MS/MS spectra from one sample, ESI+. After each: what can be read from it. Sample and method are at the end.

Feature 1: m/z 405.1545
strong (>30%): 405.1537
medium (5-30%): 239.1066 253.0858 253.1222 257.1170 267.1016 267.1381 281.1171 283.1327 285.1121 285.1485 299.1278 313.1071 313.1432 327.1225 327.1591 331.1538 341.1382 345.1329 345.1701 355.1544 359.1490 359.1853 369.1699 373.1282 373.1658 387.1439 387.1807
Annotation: C21H25O8+; most likely C21H24O8 as [M+H]+. No structure assigned. RT = 394 s.
Assigned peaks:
405.1537: precursor
387.1439: C21H23O7+ loss of H2O
373.1282: C20H21O7+ loss of CH4O
359.1490: C20H23O6+ loss of CH2O2
345.1329: C19H21O6+ loss of C2H4O2
341.1382: C20H21O5+ loss of CH2O2 + H2O
331.1538: C19H23O5+ loss of C2H2O3
327.1591: C20H23O4+ loss of CH2O4
327.1225: C19H19O5+ loss of C2H6O3
313.1432: C19H21O4+ loss of C2H4O4
313.1071: C18H17O5+ loss of C3H8O3
299.1278: C18H19O4+ loss of C3H6O4
285.1485: C18H21O3+ loss of C3H4O5
285.1121: C17H17O4+ loss of C4H8O4
283.1327: C18H19O3+ loss of C3H6O5
281.1171: C18H17O3+ loss of C3H8O5
267.1381: C18H19O2+ loss of C3H6O6
267.1016: C17H15O3+ loss of C4H10O5
257.1170: C16H17O3+ loss of C5H8O5
253.1222: C17H17O2+ loss of C4H8O6
253.0858: C16H13O3+ loss of C5H12O5
239.1066: C16H15O2+ loss of C5H10O6

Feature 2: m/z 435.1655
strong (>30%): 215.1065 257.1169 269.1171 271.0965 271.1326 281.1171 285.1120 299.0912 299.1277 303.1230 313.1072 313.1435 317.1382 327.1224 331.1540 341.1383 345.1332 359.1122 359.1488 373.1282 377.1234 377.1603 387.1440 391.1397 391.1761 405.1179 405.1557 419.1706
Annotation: Composition C22H27O9+; not identified further. RT = 385 s.
Assigned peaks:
405.1179: C20H21O9+ loss of C2H6
387.1440: C21H23O7+ loss of CH4O2
377.1234: C19H21O8+ loss of C3H6O
373.1282: C20H21O7+ loss of C2H6O2
359.1488: C20H23O6+ loss of C2H4O3
359.1122: C19H19O7+ loss of C3H8O2
345.1332: C19H21O6+ loss of C3H6O3
341.1383: C20H21O5+ loss of C2H6O4
331.1540: C19H23O5+ loss of C3H4O4
327.1224: C19H19O5+ loss of C3H8O4
317.1382: C18H21O5+ loss of C4H6O4
313.1435: C19H21O4+ loss of C3H6O5
313.1072: C18H17O5+ loss of C4H10O4
303.1230: C17H19O5+ loss of C5H8O4
299.1277: C18H19O4+ loss of C4H8O5
299.0912: C17H15O5+ loss of C5H12O4
285.1120: C17H17O4+ loss of C5H10O5
281.1171: C18H17O3+ loss of C4H10O6
271.1326: C17H19O3+ loss of C5H8O6
271.0965: C16H15O4+ loss of C6H12O5
269.1171: C17H17O3+ loss of C5H10O6
257.1169: C16H17O3+ loss of C6H10O6
215.1065: C14H15O2+

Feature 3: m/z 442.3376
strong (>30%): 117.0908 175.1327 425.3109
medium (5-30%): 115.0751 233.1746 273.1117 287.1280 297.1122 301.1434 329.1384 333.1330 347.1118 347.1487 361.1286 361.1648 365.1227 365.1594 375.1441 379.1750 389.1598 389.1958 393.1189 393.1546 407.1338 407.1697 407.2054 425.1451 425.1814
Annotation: [M+NH4]+ of C21H44O8; probably PPG (7), CC(O)COC(C)COC(C)COC(C)COC(C)COC(C)COC(C)CO or a near isomer. Likely class: Organooxygen compounds. RT = 411 s.
Ranked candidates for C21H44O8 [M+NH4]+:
PPG (7), CC(O)COC(C)COC(C)COC(C)COC(C)COC(C)COC(C)CO (0.10)
something else (0.90)
Assigned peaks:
425.3109: C21H45O8+ loss of NH3
233.1746: C12H25O4+
175.1327: C9H19O3+
117.0908: C6H13O2+
115.0751: C6H11O2+

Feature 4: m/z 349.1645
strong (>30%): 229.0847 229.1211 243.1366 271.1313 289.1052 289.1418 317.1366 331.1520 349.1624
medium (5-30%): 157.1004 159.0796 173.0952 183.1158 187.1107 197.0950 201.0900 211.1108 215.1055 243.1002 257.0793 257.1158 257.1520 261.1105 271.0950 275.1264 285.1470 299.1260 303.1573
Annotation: C19H25O6+; most likely C19H24O6 as [M+H]+. No structure assigned. RT = 430 s

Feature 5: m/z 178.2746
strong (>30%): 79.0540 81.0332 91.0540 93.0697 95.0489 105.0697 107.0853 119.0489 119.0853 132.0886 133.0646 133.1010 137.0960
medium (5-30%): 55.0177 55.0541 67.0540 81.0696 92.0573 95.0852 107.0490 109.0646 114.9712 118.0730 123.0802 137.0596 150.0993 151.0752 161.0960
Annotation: No confident match or formula. RT = 412 s

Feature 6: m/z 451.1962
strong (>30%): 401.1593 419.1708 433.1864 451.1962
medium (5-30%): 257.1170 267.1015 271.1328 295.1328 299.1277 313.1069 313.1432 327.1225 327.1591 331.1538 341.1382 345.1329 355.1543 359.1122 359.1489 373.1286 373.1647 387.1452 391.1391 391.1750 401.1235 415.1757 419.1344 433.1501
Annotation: C23H31O9+; most likely C23H30O9 as [M+H]+. No structure assigned. RT = 420 s.
Assigned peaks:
451.1962: precursor
433.1864: C23H29O8+ loss of H2O
415.1757: C23H27O7+ loss of 2 H2O
401.1593: C22H25O7+ loss of CH6O2
391.1750: C21H27O7+ loss of C2H4O2
391.1391: C20H23O8+ loss of C3H8O
373.1647: C21H25O6+ loss of C2H6O3
373.1286: C20H21O7+ loss of C3H10O2
359.1489: C20H23O6+ loss of C3H8O3
355.1543: C21H23O5+ loss of C2H8O4
345.1329: C19H21O6+ loss of C4H10O3
341.1382: C20H21O5+ loss of C3H10O4
331.1538: C19H23O5+ loss of C4H8O4
327.1591: C20H23O4+ loss of C3H8O5
313.1432: C19H21O4+ loss of C4H10O5
299.1277: C18H19O4+ loss of C5H12O5
271.1328: C17H19O3+ loss of C6H12O6
257.1170: C16H17O3+ loss of C7H14O6

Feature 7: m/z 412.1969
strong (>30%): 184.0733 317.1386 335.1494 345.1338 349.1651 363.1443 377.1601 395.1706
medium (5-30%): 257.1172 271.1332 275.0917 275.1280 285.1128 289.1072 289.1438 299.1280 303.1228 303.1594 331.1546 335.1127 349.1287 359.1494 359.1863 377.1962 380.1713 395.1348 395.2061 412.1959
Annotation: Precursor loses NH3 to 395.1706, CH4O to 380.1713, H2O + NH3 to 377.1601. RT = 404 s

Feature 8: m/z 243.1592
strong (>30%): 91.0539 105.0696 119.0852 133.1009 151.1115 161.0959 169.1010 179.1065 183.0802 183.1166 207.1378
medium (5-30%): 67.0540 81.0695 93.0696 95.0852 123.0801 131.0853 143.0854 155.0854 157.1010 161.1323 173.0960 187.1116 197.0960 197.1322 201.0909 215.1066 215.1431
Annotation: C13H23O4+; most likely C13H22O4 as [M+H]+. No structure assigned. RT = 423 s.
Assigned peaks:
207.1378: C13H19O2+ loss of 2 H2O
179.1065: C11H15O2+ loss of C2H8O2
173.0960: C12H13O+ loss of CH10O3
161.1323: C12H17+ loss of CH6O4
161.0959: C11H13O+ loss of C2H10O3
157.1010: C12H13+ loss of CH10O4
155.0854: C12H11+ loss of CH12O4
151.1115: C10H15O+ loss of C3H8O3
143.0854: C11H11+ loss of C2H12O4
133.1009: C10H13+ loss of C3H10O4
131.0853: C10H11+ loss of C3H12O4
123.0801: C8H11O+ loss of C5H12O3
119.0852: C9H11+ loss of C4H12O4
105.0696: C8H9+ loss of C5H14O4
95.0852: C7H11+ loss of C6H12O4
93.0696: C7H9+ loss of C6H14O4
91.0539: C7H7+ loss of C6H16O4
81.0695: C6H9+ loss of C7H14O4
67.0540: C5H7+ loss of C8H16O4

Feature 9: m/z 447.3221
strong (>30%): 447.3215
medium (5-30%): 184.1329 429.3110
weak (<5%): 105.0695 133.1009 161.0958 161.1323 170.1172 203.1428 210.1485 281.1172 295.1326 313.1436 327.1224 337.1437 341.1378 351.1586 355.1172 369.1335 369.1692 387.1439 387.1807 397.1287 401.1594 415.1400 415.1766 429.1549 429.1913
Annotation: Tentative composition C26H43N2O4+. This scan alone may not settle the call. RT = 389 s

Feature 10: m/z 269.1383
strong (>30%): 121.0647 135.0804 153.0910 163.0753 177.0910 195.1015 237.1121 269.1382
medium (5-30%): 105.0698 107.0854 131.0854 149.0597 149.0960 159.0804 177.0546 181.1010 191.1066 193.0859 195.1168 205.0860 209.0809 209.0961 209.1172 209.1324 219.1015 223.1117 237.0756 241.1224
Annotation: C14H21O5+; most likely C14H20O5 as [M+H]+. No structure assigned. RT = 394 s.
Assigned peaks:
269.1382: precursor
237.1121: C13H17O4+ loss of CH4O
219.1015: C13H15O3+ loss of CH6O2
209.1172: C12H17O3+ loss of C2H4O2
209.0809: C11H13O4+ loss of C3H8O
205.0860: C12H13O3+ loss of C2H8O2
195.1015: C11H15O3+ loss of C3H6O2
193.0859: C11H13O3+ loss of C3H8O2
191.1066: C12H15O2+ loss of C2H6O3
177.0910: C11H13O2+ loss of C3H8O3
163.0753: C10H11O2+ loss of C4H10O3
159.0804: C11H11O+ loss of C3H10O4
153.0910: C9H13O2+ loss of C5H8O3
149.0960: C10H13O+ loss of C4H8O4
149.0597: C9H9O2+ loss of C5H12O3
135.0804: C9H11O+ loss of C5H10O4
131.0854: C10H11+ loss of C4H10O5
121.0647: C8H9O+ loss of C6H12O4
107.0854: C8H11+ loss of C6H10O5
105.0698: C8H9+ loss of C6H12O5

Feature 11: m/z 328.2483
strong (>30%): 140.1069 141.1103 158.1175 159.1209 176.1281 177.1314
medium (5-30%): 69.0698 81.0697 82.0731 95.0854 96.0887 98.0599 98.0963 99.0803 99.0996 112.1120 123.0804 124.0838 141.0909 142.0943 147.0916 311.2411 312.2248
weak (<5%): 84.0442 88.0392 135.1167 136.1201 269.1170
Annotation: [M+H]+ of C18H33NO4; a weak lead is CC(C)CC1NC(=O)CCCCCCCC(C)OC(=O)CC1O or something close to it. RT = 405 s.
Assigned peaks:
176.1281: C8H18NO3+ loss of C10H16O
158.1175: C8H16NO2+ loss of C10H18O2
141.0909: C8H13O2+ loss of C10H21NO2
140.1069: C8H14NO+ loss of C10H20O3
135.1167: C10H15+ loss of C8H19NO4
123.0804: C8H11O+
112.1120: C7H14N+
99.0803: C6H11O+
98.0963: C6H12N+
98.0599: C5H8NO+
95.0854: C7H11+
88.0392: C3H6NO2+
84.0442: C4H6NO+
81.0697: C6H9+
69.0698: C5H9+

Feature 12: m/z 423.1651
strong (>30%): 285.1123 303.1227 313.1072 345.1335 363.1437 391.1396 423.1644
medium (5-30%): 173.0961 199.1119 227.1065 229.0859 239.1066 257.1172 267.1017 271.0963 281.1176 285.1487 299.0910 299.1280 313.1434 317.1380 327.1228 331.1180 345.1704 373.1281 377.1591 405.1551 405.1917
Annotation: C21H27O9+; most likely C21H26O9 as [M+H]+. No structure assigned. RT = 387 s.
Assigned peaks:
423.1644: precursor
377.1591: C20H25O7+ loss of CH2O2
373.1281: C20H21O7+ loss of CH6O2
363.1437: C19H23O7+ loss of C2H4O2
345.1335: C19H21O6+ loss of C2H6O3
331.1180: C18H19O6+ loss of C3H8O3
327.1228: C19H19O5+ loss of C2H8O4
317.1380: C18H21O5+ loss of C3H6O4
313.1434: C19H21O4+ loss of C2H6O5
313.1072: C18H17O5+ loss of C3H10O4
303.1227: C17H19O5+ loss of C4H8O4
299.1280: C18H19O4+ loss of C3H8O5
285.1487: C18H21O3+ loss of C3H6O6
285.1123: C17H17O4+ loss of C4H10O5
281.1176: C18H17O3+ loss of C3H10O6
271.0963: C16H15O4+ loss of C5H12O5
257.1172: C16H17O3+ loss of C5H10O6
239.1066: C16H15O2+ loss of C5H12O7
229.0859: C14H13O3+ loss of C7H14O6
227.1065: C15H15O2+ loss of C6H12O7
199.1119: C14H15O+
173.0961: C12H13O+

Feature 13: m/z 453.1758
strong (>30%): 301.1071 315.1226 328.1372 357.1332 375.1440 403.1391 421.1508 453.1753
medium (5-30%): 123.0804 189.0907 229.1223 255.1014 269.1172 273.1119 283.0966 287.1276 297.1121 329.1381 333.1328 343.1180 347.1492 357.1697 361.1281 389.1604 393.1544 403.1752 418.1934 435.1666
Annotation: Tentative composition C22H29O10+. RT = 401 s.
Assigned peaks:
453.1753: precursor
403.1391: C21H23O8+ loss of CH6O2
393.1544: C20H25O8+ loss of C2H4O2
375.1440: C20H23O7+ loss of C2H6O3
361.1281: C19H21O7+ loss of C3H8O3
357.1697: C21H25O5+ loss of CH4O5
357.1332: C20H21O6+ loss of C2H8O4
347.1492: C19H23O6+ loss of C3H6O4
343.1180: C19H19O6+ loss of C3H10O4
333.1328: C18H21O6+ loss of C4H8O4
329.1381: C19H21O5+ loss of C3H8O5
315.1226: C18H19O5+ loss of C4H10O5
301.1071: C17H17O5+ loss of C5H12O5
287.1276: C17H19O4+ loss of C5H10O6
273.1119: C16H17O4+ loss of C6H12O6
269.1172: C17H17O3+ loss of C5H12O7
255.1014: C16H15O3+ loss of C6H14O7
229.1223: C15H17O2+
189.0907: C12H13O2+
123.0804: C8H11O+

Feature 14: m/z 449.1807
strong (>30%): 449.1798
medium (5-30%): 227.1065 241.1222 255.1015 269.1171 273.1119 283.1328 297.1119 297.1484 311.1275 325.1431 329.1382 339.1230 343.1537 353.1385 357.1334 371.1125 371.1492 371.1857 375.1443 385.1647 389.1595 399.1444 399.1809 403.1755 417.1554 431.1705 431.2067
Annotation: Composition C23H29O9+; not identified further. RT = 395 s.
Assigned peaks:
449.1798: precursor
431.1705: C23H27O8+ loss of H2O
403.1755: C22H27O7+ loss of CH2O2
399.1444: C22H23O7+ loss of CH6O2
389.1595: C21H25O7+ loss of C2H4O2
385.1647: C22H25O6+ loss of CH2O2 + H2O
375.1443: C20H23O7+ loss of C3H6O2
371.1857: C22H27O5+ loss of CH2O4
371.1492: C21H23O6+ loss of C2H6O3
371.1125: C20H19O7+ loss of C3H10O2
357.1334: C20H21O6+ loss of C3H8O3
353.1385: C21H21O5+ loss of C2H8O4
343.1537: C20H23O5+ loss of C3H6O4
339.1230: C20H19O5+ loss of C3H10O4
329.1382: C19H21O5+ loss of C4H8O4
325.1431: C20H21O4+ loss of C3H8O5
311.1275: C19H19O4+ loss of C4H10O5
297.1484: C19H21O3+ loss of C4H8O6
297.1119: C18H17O4+ loss of C5H12O5
283.1328: C18H19O3+ loss of C5H10O6
273.1119: C16H17O4+ loss of C7H12O5
269.1171: C17H17O3+ loss of C6H12O6
255.1015: C16H15O3+ loss of C7H14O6
241.1222: C16H17O2+
227.1065: C15H15O2+

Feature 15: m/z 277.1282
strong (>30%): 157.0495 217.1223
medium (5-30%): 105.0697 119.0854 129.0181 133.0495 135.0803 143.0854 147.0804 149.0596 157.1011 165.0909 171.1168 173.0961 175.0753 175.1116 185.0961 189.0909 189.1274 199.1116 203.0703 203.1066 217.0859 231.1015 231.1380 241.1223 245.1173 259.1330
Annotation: [M+H]+ of C12H20O7; probably Triethyl citrate, CCOC(=O)CC(O)(CC(=O)OCC)C(=O)OCC or a near isomer. RT = 410 s

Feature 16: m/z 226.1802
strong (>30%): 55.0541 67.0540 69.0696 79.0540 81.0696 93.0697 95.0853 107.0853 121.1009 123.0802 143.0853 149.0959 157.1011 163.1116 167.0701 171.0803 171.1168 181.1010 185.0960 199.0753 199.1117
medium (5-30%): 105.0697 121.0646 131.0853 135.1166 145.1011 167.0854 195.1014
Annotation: Composition C13H24NO2+; not identified further. This scan alone may not settle the call. RT = 417 s.
Assigned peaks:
163.1116: C11H15O+ loss of C2H9NO
149.0959: C10H13O+ loss of C3H11NO
145.1011: C11H13+ loss of C2H11NO2
135.1166: C10H15+ loss of C3H9NO2
131.0853: C10H11+ loss of C3H13NO2
123.0802: C8H11O+ loss of C5H13NO
121.1009: C9H13+ loss of C4H11NO2
121.0646: C8H9O+ loss of C5H15NO
107.0853: C8H11+ loss of C5H13NO2
105.0697: C8H9+ loss of C5H15NO2
95.0853: C7H11+ loss of C6H13NO2
93.0697: C7H9+ loss of C6H15NO2
81.0696: C6H9+ loss of C7H15NO2
79.0540: C6H7+ loss of C7H17NO2
69.0696: C5H9+ loss of C8H15NO2
67.0540: C5H7+ loss of C8H17NO2
55.0541: C4H7+ loss of C9H17NO2

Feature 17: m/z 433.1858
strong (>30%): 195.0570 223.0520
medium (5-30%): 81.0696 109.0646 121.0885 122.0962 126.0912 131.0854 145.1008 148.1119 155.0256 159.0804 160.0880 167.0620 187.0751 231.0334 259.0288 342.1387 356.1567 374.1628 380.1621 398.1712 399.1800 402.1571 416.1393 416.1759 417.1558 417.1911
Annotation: Composition C23H29O8+; not identified further. This scan alone may not settle the call. Much of the strong signal is not assigned to this ion. RT = 394 s

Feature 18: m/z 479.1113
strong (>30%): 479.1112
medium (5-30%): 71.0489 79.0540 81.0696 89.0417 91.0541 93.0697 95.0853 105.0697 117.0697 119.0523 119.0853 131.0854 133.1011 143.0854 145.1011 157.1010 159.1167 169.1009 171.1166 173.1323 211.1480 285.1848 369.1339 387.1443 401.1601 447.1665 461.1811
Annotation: Small ions: 173.1323 C13H17+, 171.1166 C13H15+, 169.1009 C13H13+, 159.1167 C12H15+, 157.1010 C12H13+, 145.1011 C11H13+, 143.0854 C11H11+, 133.1011 C10H13+, 131.0854 C10H11+, 119.0853 C9H11+, 117.0697 C9H9+, 105.0697 C8H9+, 95.0853 C7H11+, 93.0697 C7H9+, 91.0541 C7H7+, 81.0696 C6H9+, 79.0540 C6H7+, 71.0489 C4H7O+. Possible markers: 91.0541 (benzyl or tropylium). RT = 410 s

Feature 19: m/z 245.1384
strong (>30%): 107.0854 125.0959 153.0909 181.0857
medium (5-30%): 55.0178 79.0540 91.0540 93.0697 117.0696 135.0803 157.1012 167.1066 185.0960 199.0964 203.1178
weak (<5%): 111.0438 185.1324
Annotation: [M+H]+ of C12H20O5; a weak lead is dimethyl 4-oxodecanedioate, COC(=O)CCCCCC(=O)CCC(=O)OC or something close to it. RT = 427 s.
Ranked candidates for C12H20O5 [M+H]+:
dimethyl 4-oxodecanedioate, COC(=O)CCCCCC(=O)CCC(=O)OC (0.38)
dimethyl 5-oxodecanedioate, COC(=O)CCCCC(=O)CCCC(=O)OC (0.04)
dimethyl 2-(3-oxobutyl)hexanedioate, COC(=O)CCCC(CCC(C)=O)C(=O)OC (0.03)
something else (0.55)
Assigned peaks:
199.0964: C10H15O4+ loss of C2H6O
181.0857: C10H13O3+ loss of C2H8O2
167.1066: C10H15O2+ loss of C2H6O3
153.0909: C9H13O2+ loss of C3H8O3
135.0803: C9H11O+ loss of C3H10O4
125.0959: C8H13O+ loss of C4H8O4
117.0696: C9H9+ loss of C3H12O5
111.0438: C6H7O2+ loss of C6H14O3
107.0854: C8H11+ loss of C4H10O5
93.0697: C7H9+ loss of C5H12O5
91.0540: C7H7+ loss of C5H14O5
79.0540: C6H7+ loss of C6H14O5
55.0178: C3H3O+ loss of C9H18O4

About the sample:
Instrument: Orbitrap Fusion Lumos
Preparation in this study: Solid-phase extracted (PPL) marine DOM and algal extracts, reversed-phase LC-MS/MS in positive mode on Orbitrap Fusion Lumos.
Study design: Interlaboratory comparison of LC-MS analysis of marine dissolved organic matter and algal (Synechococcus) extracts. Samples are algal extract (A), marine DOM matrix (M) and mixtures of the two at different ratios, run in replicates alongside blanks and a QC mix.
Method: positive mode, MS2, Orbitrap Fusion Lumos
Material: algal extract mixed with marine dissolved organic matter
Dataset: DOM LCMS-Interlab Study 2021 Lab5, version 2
